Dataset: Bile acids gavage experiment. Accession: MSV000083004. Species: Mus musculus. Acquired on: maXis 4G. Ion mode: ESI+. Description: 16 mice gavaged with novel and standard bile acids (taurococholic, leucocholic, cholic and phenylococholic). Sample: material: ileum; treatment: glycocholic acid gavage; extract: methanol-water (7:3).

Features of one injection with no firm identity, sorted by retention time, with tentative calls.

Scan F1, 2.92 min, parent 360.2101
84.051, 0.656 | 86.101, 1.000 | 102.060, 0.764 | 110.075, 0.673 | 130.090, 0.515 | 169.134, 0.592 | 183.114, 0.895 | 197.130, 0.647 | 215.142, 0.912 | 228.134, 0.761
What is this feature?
The ion is C16H30N3O6+. This scan alone may not settle the call. Some main peaks are unassigned, so the spectrum may be mixed.

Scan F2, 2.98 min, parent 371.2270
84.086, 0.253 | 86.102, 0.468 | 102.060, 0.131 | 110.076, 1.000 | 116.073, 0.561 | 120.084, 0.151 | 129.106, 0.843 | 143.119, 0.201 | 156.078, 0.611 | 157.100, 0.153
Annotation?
Best ion formula, uncertain: C17H31N4O5+. This spectrum alone may not be enough to confirm it. Some main peaks are unassigned, so the spectrum may be mixed.

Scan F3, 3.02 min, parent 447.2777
86.102, 0.481 | 129.106, 0.173 | 136.077, 0.217 [C8H10NO+] | 171.078, 0.196 [C7H11N2O3+] | 187.145, 1.000 [C9H19N2O2+] | 197.129, 0.432 [C10H17N2O2+] | 201.123, 0.397 [C9H17N2O3+] | 215.137, 0.321 | 219.078, 0.226 | 233.149, 0.160 [C10H21N2O4+]
What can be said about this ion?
Best ion formula, uncertain: C20H39N4O7+. This spectrum alone may not be enough to confirm it.

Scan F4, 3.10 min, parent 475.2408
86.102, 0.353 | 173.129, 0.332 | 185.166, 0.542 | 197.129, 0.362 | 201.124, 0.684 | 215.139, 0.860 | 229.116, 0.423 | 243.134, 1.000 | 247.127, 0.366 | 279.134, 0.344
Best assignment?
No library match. No formula scored well. Fragments with one fitting formula: 173.129 C8H17N2O2+.

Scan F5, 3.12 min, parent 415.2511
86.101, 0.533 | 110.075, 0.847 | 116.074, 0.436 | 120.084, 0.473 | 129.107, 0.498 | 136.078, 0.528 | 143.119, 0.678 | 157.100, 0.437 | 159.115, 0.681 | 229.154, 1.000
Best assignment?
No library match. No formula scored well. Fragments with one fitting formula: 143.119 C7H15N2O+.

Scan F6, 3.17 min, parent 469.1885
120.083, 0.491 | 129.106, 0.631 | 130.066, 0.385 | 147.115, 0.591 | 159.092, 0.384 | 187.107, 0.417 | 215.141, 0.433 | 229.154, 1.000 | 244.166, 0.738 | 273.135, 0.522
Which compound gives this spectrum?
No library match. No formula scored well. Fragments with one fitting formula: 159.092 C10H11N2+, 130.066 C9H8N+.

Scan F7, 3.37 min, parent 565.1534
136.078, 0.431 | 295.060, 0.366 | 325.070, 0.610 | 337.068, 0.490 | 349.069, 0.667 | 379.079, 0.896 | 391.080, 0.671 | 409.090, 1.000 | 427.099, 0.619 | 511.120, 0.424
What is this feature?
The ion is C26H29O14+. Some main peaks are unassigned, so the spectrum may be mixed.

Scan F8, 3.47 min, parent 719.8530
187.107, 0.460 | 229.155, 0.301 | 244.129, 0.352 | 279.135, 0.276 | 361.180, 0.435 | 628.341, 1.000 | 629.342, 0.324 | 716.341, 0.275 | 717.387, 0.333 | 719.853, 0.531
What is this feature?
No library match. No formula scored well.

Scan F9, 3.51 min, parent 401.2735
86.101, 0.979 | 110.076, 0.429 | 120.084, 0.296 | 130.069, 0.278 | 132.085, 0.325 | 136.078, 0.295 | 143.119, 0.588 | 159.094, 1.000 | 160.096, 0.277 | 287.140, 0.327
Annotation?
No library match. No formula scored well.

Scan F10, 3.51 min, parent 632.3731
147.079, 0.455 [C8H9N3+•] | 173.131, 0.289 | 201.124, 0.339 [C9H17N2O3+] | 217.133, 0.556 [C13H17N2O+] | 245.127, 0.619 | 294.145, 0.520 [C14H20N3O4+] | 297.154, 0.593 | 315.165, 0.442 [C11H21N7O4+•] | 391.196, 1.000 [C17H25N7O4+•] | 632.373, 0.272 [C31H50N7O7+ (precursor)]
What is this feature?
Best ion formula, uncertain: C31H50N7O7+.
Chance of each structure for C31H49N7O7 [M+H]+: CCC(C)C(N)C(=O)NC(CCCCN)C(=O)N1CCCC1C(=O)NC(Cc1ccccc1)C(=O)NC(CCC(N)=O)C(=O)O (in silico) 11%; other 89%

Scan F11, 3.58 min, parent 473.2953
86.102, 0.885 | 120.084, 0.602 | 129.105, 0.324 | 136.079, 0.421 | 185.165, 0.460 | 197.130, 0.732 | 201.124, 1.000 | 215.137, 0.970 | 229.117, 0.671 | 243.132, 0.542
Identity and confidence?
The ion is C22H41N4O7+. This scan alone may not settle the call.

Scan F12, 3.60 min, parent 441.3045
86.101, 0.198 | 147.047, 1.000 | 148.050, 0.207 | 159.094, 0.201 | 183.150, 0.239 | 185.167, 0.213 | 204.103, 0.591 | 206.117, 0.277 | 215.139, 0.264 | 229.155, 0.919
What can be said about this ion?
Best ion formula, uncertain: C22H41N4O5+. This scan alone may not settle the call.

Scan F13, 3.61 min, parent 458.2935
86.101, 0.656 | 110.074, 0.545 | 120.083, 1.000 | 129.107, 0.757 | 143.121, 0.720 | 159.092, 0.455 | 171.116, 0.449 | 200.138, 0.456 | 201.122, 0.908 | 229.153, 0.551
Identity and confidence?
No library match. No formula scored well. Fragments with one fitting formula: 159.092 C10H11N2+.

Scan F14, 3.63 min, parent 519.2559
110.076, 0.352 | 118.090, 0.283 | 120.084, 0.356 | 159.093, 1.000 [C10H11N2+] | 199.180, 0.265 | 201.122, 0.232 | 231.170, 0.292 [C11H23N2O3+] | 243.135, 0.221 | 245.092, 0.771 [C13H13N2O3+] | 263.139, 0.269 [C14H19N2O3+]
Best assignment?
Best ion formula, uncertain: C24H35N6O7+. This spectrum alone may not be enough to confirm it.

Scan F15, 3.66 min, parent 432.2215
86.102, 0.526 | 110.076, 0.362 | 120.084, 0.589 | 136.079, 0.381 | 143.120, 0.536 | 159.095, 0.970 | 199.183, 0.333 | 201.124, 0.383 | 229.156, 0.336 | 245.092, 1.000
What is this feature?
Best ion formula, uncertain: C21H30N5O5+. Some main peaks are unassigned, so the spectrum may be mixed.

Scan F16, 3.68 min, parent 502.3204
86.102, 0.748 | 120.084, 0.638 | 129.106, 0.539 | 143.121, 0.733 | 173.130, 0.605 | 183.114, 0.412 | 229.155, 0.441 [C11H21N2O3+] | 240.135, 1.000 [C11H18N3O3+] | 258.145, 1.000 [C11H20N3O4+] | 263.137, 0.564
What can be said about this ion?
Best ion formula, uncertain: C23H44N5O7+.

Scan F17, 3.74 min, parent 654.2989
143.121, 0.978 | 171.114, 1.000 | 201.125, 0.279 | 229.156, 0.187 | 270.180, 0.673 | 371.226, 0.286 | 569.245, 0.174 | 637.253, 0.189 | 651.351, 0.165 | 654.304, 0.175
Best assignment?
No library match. No formula scored well.

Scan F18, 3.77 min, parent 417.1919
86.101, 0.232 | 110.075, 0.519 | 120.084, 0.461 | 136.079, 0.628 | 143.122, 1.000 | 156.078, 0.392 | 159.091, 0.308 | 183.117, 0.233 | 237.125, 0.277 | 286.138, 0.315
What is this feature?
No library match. No formula scored well. Fragments with one fitting formula: 159.091 C10H11N2+.

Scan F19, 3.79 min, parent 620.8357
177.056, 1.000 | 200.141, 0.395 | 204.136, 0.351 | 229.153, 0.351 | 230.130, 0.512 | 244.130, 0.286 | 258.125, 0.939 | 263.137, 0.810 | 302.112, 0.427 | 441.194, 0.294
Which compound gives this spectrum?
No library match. No formula scored well.

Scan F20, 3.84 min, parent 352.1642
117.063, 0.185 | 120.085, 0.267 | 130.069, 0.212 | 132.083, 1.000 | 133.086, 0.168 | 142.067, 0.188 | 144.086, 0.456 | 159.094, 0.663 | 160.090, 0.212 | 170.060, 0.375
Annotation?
The ion is C20H22N3O3+. Some main peaks are unassigned, so the spectrum may be mixed.

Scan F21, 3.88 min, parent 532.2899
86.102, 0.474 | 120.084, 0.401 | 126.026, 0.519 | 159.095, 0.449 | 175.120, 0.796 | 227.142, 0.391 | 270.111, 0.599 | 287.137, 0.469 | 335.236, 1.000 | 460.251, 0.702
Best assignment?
The ion is C26H46NO8S+.

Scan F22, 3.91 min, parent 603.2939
201.128, 0.398 [C14H17O+] | 215.139, 0.303 [C10H19N2O3+] | 217.136, 1.000 | 229.155, 0.670 [C11H21N2O3+] | 245.062, 0.366 | 279.135, 0.514 | 286.138, 0.447 | 300.160, 0.305 [C18H22NO3+] | 302.150, 0.360 [C16H20N3O3+] | 357.177, 0.343
Best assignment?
Best ion formula, uncertain: C25H43N6O11+. This spectrum alone may not be enough to confirm it.

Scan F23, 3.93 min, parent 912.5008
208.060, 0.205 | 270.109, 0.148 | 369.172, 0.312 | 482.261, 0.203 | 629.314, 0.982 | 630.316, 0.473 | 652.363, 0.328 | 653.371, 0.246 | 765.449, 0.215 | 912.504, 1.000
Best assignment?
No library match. No formula scored well.

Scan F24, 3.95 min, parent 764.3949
136.079, 0.292 | 171.150, 0.190 [C9H19N2O+] | 199.145, 0.246 [C10H19N2O2+] | 256.144, 0.357 [C13H16N6+•] | 284.137, 0.400 [C11H18N5O4+] | 306.148, 0.140 | 385.188, 0.271 [C20H25N4O4+] | 403.195, 1.000 | 404.196, 0.316 | 566.258, 0.268 [C24H36N7O9+]
What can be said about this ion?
Likely CC(C)C(N)C(=O)NC(C(=O)NC(Cc1ccc(O)cc1)C(=O)N1CCCC1C(=O)NC(Cc1c[nH]c2ccccc12)C(=O)NC(C(=O)O)C(C)O)C(C)C or a close isomer (C39H53N7O9, [M+H]+). Likely class: Polypeptides.
Chance of each structure for C39H53N7O9 [M+H]+: CC(C)C(N)C(=O)NC(C(=O)NC(Cc1ccc(O)cc1)C(=O)N1CCCC1C(=O)NC(Cc1c[nH]c2ccccc12)C(=O)NC(C(=O)O)C(C)O)C(C)C 71%; other 29%

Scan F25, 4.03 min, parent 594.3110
110.074, 0.208 | 120.085, 0.885 | 207.113, 0.422 [C11H15N2O2+] | 229.154, 1.000 | 235.110, 0.264 [C15H13N3+•] | 243.135, 0.256 [C11H19N2O4+] | 249.123, 0.261 [C13H17N2O3+] | 277.114, 0.246 [C9H17N4O6+] | 299.137, 0.337 | 316.162, 0.273
What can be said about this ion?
C28H44N5O9+; most likely C28H43N5O9 as [M+H]+. No structure assigned. This scan alone may not settle the call.

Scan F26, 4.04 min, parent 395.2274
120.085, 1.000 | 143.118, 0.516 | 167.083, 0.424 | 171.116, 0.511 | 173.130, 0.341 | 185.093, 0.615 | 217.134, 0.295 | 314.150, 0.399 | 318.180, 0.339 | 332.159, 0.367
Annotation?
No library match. No formula scored well. Fragments with one fitting formula: 143.118 C7H15N2O+.

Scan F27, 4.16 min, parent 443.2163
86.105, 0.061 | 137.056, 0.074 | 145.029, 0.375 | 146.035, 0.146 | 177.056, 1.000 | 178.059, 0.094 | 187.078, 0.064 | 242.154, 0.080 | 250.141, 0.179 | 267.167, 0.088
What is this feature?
The ion is C24H31N2O6+.

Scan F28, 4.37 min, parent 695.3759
120.085, 0.084 [C5H14NS+] | 229.157, 0.092 | 242.113, 0.291 [C16H18S+•] | 337.252, 0.238 | 355.194, 0.158 [C19H31O4S+] | 462.265, 1.000 | 463.268, 0.334 | 480.275, 0.287 | 481.284, 0.106 [C23H45O8S+] | 498.289, 0.124 [C26H44NO6S+]
Annotation?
Best ion formula, uncertain: C32H59N2O12S+. This ion alone may not settle the call.

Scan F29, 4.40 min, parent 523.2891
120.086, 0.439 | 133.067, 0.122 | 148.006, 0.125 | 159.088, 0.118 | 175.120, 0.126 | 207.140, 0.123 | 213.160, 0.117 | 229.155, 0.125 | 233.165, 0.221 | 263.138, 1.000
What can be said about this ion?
The ion is C29H39N4O5+. This scan alone may not settle the call.

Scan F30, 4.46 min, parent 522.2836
120.084, 0.143 [C5H14NS+] | 126.024, 0.083 | 147.122, 0.096 | 148.006, 1.000 [C4H6NO3S+] | 161.132, 0.113 [C12H17+] | 217.130, 0.066 | 233.161, 0.094 | 263.138, 0.067 | 486.267, 0.163 | 504.278, 0.124 [C26H43NNaO5S+ (H2O lost)]
Best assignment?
[M+Na]+ of C26H45NO6S; a weak lead is Taurodeoxycholic acid, CC(CCC(=O)NCCS(=O)(=O)O)C1CCC2C3CCC4CC(O)CCC4(C)C3CC(O)C12C or something close to it. Likely class: Steroids and steroid derivatives.

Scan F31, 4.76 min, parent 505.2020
119.092, 0.056 | 126.027, 0.079 | 151.077, 0.193 [C9H11O2+] | 152.078, 0.077 | 153.083, 0.103 | 199.024, 0.079 [C8H7O6+] | 211.147, 0.053 | 329.173, 1.000 [C18H26NaO4+] | 330.173, 0.288 | 505.203, 0.199 [C24H34NaO10+ (precursor)]
What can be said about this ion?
Best ion formula, uncertain: C24H34NaO10+. This scan alone may not settle the call.

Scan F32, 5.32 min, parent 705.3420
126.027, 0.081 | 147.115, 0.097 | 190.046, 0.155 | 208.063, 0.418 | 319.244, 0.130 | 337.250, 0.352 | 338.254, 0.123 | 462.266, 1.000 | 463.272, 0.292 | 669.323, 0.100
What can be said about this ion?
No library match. No formula scored well.

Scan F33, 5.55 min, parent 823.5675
355.261, 0.170 [C22H36NaO2+] | 356.266, 0.118 | 357.273, 0.065 | 373.273, 0.095 | 374.275, 0.116 | 375.277, 0.072 | 431.276, 1.000 | 432.282, 0.181 [C33H36+•] | 433.285, 0.059 | 449.285, 0.055 [C33H37O+]
What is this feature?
Best ion formula, uncertain: C48H80NaO9+. This ion alone may not settle the call.

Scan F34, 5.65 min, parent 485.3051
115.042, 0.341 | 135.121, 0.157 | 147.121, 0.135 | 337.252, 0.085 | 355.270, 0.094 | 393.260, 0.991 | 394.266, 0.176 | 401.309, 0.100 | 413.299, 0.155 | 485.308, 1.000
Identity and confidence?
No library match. No formula scored well.
